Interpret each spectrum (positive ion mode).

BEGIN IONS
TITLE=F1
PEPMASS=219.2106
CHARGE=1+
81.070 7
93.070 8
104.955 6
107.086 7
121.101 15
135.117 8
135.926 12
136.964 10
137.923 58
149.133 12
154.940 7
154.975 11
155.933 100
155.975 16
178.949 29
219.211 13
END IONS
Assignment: Composition C16H27+; not identified further. A better scan would help confirm this. Some main peaks are unassigned, so the spectrum may be mixed. Retention 7.6 min.

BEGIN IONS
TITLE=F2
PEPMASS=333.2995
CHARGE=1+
57.070 38 C4H9+
58.066 27
69.070 11 C5H9+
71.086 40 C5H11+
84.960 10
85.101 21 C6H13+
89.060 100
91.054 59 C7H7+
92.058 5
95.086 5 C7H11+
105.070 4
109.101 5 C8H13+
121.101 4 C9H13+
133.086 20
151.097 30 C6H15O4+
240.269 28
241.272 12
246.852 9
END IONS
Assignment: Tentatively 2-[2-(2-tridecoxyethoxy)ethoxy]ethanol, CCCCCCCCCCCCCOCCOCCOCCO or a related isomer (C19H40O4, [M+H]+). Class: Organooxygen compounds. Retention 7.6 min.
Ranked candidates for C19H40O4 [M+H]+: 0.55 2-[2-(2-tridecoxyethoxy)ethoxy]ethanol, CCCCCCCCCCCCCOCCOCCOCCO; 0.06 2-[2-[2-(11-methyldodecoxy)ethoxy]ethoxy]ethanol, CC(C)CCCCCCCCCCOCCOCCOCCO; 0.39 not listed

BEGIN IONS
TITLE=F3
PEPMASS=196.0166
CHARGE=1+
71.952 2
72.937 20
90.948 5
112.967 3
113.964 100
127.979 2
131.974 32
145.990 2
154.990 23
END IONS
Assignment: Reads as inorganic or metal-containing ion. Retention 7.6 min.

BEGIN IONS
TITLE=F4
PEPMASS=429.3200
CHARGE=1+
55.055 18 C4H7+
67.055 15 C5H7+
69.034 100 C4H5O+
69.070 16 C5H9+
81.034 34 C5H5O+
81.070 22 C6H9+
83.049 44 C5H7O+
83.086 21 C6H11+
85.029 22 C4H5O2+
95.085 31 C7H11+
97.101 20 C7H13+
99.044 17 C5H7O2+
111.044 36 C6H7O2+
121.101 18 C9H13+
129.055 95 C6H9O3+
135.117 21 C10H15+
147.065 24 C6H11O4+
359.027 25
END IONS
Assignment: Tentatively Sorbitan monooleate, CCCCCCCCC=CCCCCCCCC(=O)OCC(O)C1OCC(O)C1O or a related isomer (C24H44O6, [M+H]+). Class: Fatty Acyls. Retention 7.6 min.
Ranked candidates for C24H44O6 [M+H]+: 0.49 Sorbitan monooleate, CCCCCCCCC=CCCCCCCCC(=O)OCC(O)C1OCC(O)C1O; 0.05 CCCCCCCCC=CCCCCCCCC(=O)OC(CO)C1OCC(O)C1O; 0.46 not listed

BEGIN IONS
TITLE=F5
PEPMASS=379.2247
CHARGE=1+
57.070 8 C4H9+
67.055 12 C5H7+
69.070 9 C5H9+
71.050 7 C4H7O+
71.086 6 C5H11+
81.070 29 C6H9+
83.086 9 C6H11+
93.070 6 C7H9+
95.085 33 C7H11+
98.060 5
107.085 11 C8H11+
109.102 11 C8H13+
119.086 6 C9H11+
121.101 8 C9H13+
135.117 11 C10H15+
266.175 6
361.311 25
379.225 100 C23H32NaO3+ (precursor)
END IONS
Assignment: Tentative composition C23H32NaO3+. Another ion of the same compound would help confirm this. Retention 7.6 min.

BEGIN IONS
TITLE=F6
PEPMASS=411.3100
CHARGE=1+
57.034 7 C3H5O+
67.055 5 C5H7+
69.034 28 C4H5O+
69.070 6 C5H9+
81.034 15 C5H5O+
81.070 6 C6H9+
83.049 18 C5H7O+
83.086 5 C6H11+
95.085 8 C7H11+
97.101 5 C7H13+
99.044 9 C5H7O2+
109.101 7 C8H13+
111.044 6 C6H7O2+
121.101 5 C9H13+
129.055 49 C6H9O3+
135.117 5 C10H15+
376.318 100
411.310 8 C24H43O5+ (precursor)
END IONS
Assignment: Composition C24H43O5+; not identified further. A better scan would help confirm this. Retention 7.7 min.

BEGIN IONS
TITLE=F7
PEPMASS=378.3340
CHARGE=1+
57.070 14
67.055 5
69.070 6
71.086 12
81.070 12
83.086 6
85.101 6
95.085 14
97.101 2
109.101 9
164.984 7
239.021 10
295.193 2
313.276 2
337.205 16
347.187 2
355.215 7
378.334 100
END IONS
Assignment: Low-mass fragments fit 109.101 C8H13+, 97.101 C7H13+, 95.085 C7H11+, 85.101 C6H13+, 83.086 C6H11+, 81.070 C6H9+, 71.086 C5H11+, 69.070 C5H9+, 67.055 C5H7+, 57.070 C4H9+. No formula scored well. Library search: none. Retention 7.7 min.

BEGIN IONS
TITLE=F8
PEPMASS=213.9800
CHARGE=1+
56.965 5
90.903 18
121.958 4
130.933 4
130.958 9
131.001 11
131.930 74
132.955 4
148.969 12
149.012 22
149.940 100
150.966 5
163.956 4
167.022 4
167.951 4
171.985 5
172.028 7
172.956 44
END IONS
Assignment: Reads as inorganic or metal-containing ion. Retention 7.7 min.

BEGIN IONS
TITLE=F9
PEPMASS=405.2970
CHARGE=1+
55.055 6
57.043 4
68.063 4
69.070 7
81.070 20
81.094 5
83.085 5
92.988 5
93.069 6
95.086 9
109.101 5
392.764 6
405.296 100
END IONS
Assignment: Low-mass fragments fit 109.101 C8H13+, 95.086 C7H11+, 93.069 C7H9+, 83.085 C6H11+, 81.070 C6H9+, 69.070 C5H9+, 55.055 C4H7+. Tentative formulas, best first: C23H42NaO4+ 0.11; C20H41N2O6+ 0.09. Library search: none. Retention 7.7 min.

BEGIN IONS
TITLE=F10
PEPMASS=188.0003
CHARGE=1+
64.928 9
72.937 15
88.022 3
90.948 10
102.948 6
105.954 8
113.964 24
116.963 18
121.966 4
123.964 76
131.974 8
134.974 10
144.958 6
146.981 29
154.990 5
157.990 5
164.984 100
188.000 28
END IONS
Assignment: Reads as inorganic or metal-containing ion. Retention 7.7 min.

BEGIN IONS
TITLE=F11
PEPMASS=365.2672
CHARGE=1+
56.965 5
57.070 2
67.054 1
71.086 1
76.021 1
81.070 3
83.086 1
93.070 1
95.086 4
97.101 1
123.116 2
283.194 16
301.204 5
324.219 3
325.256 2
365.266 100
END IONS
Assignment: Low-mass fragments fit 123.116 C9H15+, 97.101 C7H13+, 95.086 C7H11+, 93.070 C7H9+, 83.086 C6H11+, 81.070 C6H9+, 71.086 C5H11+, 67.054 C5H7+, 57.070 C4H9+. No formula scored well. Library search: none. Retention 7.7 min.

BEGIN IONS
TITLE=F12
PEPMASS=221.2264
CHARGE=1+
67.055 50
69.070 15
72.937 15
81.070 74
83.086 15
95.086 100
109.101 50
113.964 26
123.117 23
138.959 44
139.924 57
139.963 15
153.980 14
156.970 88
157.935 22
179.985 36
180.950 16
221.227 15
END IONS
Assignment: Composition C16H29+; not identified further. Retention 7.7 min.

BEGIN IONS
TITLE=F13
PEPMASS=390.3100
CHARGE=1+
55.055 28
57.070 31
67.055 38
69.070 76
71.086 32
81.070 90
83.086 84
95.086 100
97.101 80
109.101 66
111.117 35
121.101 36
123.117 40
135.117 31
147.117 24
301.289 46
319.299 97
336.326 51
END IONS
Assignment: Low-mass fragments fit 147.117 C11H15+, 135.117 C10H15+, 123.117 C9H15+, 121.101 C9H13+, 111.117 C8H15+, 109.101 C8H13+, 97.101 C7H13+, 95.086 C7H11+, 83.086 C6H11+, 81.070 C6H9+, 71.086 C5H11+, 69.070 C5H9+, 67.055 C5H7+, 57.070 C4H9+, 55.055 C4H7+. No formula scored well. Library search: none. Retention 7.7 min.

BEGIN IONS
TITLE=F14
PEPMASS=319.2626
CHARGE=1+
67.055 61 C5H7+
69.070 21 C5H9+
79.054 23 C6H7+
81.070 86 C6H9+
83.086 19 C6H11+
93.070 59 C7H9+
95.086 100 C7H11+
107.086 40 C8H11+
109.101 53 C8H13+
119.086 22 C9H11+
121.101 51 C9H13+
123.117 20 C9H15+
135.117 30 C10H15+
147.117 18 C11H15+
149.132 18 C11H17+
163.148 17 C12H19+
279.231 27 C18H31O2+ (loss of C3H4)
319.263 50 C21H35O2+ (precursor)
END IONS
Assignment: Tentatively the lipid FA 20:3;O methyl ester (C21H36O3, [M+H-H2O]+). Retention 7.7 min.

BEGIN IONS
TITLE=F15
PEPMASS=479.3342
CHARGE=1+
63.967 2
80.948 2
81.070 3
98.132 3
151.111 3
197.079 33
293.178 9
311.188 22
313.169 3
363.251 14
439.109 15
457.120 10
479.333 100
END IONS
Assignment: Tentative composition C26H48NaO6+. Retention 7.7 min.

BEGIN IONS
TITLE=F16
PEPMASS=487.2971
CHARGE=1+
57.070 35 C4H9+
263.046 38 C13H12O4P+
264.050 2
319.109 47 C17H20O4P+
320.113 4
375.172 100 C21H28O4P+
376.175 11
416.198 2
431.234 20 C25H36O4P+ (loss of C4H8)
432.238 3
451.302 2
END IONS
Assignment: [M+H]+ of C29H43O4P; best candidate, uncertain: CC(C)(C)c1cc2c(c(C(C)(C)C)c1)OP(=O)(O)Oc1c(cc(C(C)(C)C)cc1C(C)(C)C)C2. Class: Organic phosphoric acids and derivatives. Retention 7.7 min.
Ranked candidates for C29H43O4P [M+H]+: 0.53 CC(C)(C)c1cc2c(c(C(C)(C)C)c1)OP(=O)(O)Oc1c(cc(C(C)(C)C)cc1C(C)(C)C)C2; 0.04 CC(C)(C)c1ccc2c(C(C)(C)C)c1Cc1c(C(C)(C)C)ccc(c1C(C)(C)C)OP(=O)(O)O2; 0.04 COP1(=O)Oc2c(cc(C(C)(C)C)cc2C(C)(C)C)-c2cc(C(C)(C)C)cc(C(C)(C)C)c2O1; 0.04 CC(C)(C)c1cc2c(c(C(C)(C)C)c1)Cc1c(cc(C(C)(C)C)cc1C(C)(C)C)OP(=O)(O)O2; 0.35 not listed

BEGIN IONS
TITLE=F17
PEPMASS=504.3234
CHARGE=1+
57.070 24 C4H9+
263.046 21 C13H12O4P+
264.050 2
319.109 43 C17H20O4P+
320.112 3
375.172 100 C21H28O4P+
376.175 10
416.198 2
431.234 43 C25H36O4P+ (loss of C4H11N)
432.239 5
487.297 21 C29H44O4P+ (loss of NH3)
488.301 3
END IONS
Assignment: [M+NH4]+ of C29H43O4P; best candidate, uncertain: CC(C)(C)c1cc2c(c(C(C)(C)C)c1)OP(=O)(O)Oc1c(cc(C(C)(C)C)cc1C(C)(C)C)C2. Retention 7.7 min.
Ranked candidates for C29H43O4P [M+NH4]+: 0.62 CC(C)(C)c1cc2c(c(C(C)(C)C)c1)OP(=O)(O)Oc1c(cc(C(C)(C)C)cc1C(C)(C)C)C2; 0.38 not listed

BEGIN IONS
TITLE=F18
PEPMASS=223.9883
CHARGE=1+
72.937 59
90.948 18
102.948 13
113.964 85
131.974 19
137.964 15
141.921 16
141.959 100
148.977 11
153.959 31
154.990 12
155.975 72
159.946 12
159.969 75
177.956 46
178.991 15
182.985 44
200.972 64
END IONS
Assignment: Reads as inorganic or metal-containing ion. Retention 7.7 min.

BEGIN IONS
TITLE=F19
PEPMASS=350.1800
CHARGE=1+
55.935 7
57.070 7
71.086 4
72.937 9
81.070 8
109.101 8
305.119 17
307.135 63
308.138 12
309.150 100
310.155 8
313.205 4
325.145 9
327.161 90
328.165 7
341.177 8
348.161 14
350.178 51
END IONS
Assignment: Low-mass fragments fit 109.101 C8H13+, 81.070 C6H9+, 57.070 C4H9+. No formula scored well. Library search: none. Retention 7.7 min.

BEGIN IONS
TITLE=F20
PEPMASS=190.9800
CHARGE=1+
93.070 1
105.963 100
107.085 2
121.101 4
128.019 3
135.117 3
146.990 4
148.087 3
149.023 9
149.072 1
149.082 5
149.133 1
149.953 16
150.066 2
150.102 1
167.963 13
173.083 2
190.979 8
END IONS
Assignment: Reads as inorganic or metal-containing ion. Retention 7.8 min.

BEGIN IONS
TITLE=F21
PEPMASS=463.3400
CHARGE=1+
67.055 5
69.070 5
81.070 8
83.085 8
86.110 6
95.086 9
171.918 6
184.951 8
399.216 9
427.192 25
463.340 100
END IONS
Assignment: Low-mass fragments fit 95.086 C7H11+, 83.085 C6H11+, 81.070 C6H9+, 69.070 C5H9+, 67.055 C5H7+. No formula scored well. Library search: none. Retention 7.8 min.

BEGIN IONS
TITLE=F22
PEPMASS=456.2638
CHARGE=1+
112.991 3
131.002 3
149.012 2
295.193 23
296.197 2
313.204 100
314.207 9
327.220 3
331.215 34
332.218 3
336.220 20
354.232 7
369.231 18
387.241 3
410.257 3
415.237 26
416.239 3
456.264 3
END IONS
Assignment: No formula scored well. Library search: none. Retention 7.8 min.

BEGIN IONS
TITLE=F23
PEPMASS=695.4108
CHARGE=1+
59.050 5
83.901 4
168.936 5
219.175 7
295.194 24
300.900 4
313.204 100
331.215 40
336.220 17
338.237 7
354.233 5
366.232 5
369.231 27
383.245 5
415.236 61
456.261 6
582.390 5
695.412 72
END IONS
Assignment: Tentative composition C39H60NaO9+. Another ion of the same compound would help confirm this. Some main peaks are unassigned, so the spectrum may be mixed. Retention 7.8 min.

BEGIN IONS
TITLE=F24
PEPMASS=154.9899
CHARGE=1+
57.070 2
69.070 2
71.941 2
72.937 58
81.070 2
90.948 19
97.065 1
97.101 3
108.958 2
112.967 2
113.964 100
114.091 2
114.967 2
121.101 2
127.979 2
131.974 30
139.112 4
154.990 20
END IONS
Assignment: Reads as inorganic or metal-containing ion. Retention 7.8 min.

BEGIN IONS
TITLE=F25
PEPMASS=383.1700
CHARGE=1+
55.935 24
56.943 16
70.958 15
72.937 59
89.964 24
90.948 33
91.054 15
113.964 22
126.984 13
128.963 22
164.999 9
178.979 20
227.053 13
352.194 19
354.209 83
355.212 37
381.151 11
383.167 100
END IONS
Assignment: Reads as iron adduct ion (FeC13H33N3O6+). A better scan would help confirm this. Retention 7.8 min.

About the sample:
Organism: Mus musculus
Acquired on: Q Exactive
This injection: extract: methanol-water (4:1); treatment: sleep deprivation; strain: C57BL/6N; method: C18 reverse phase, positive mode, Q Exactive; material: serum
Project: ONR Primary - plasma
Keywords: sleep, GNPS, plasma, metabolomics
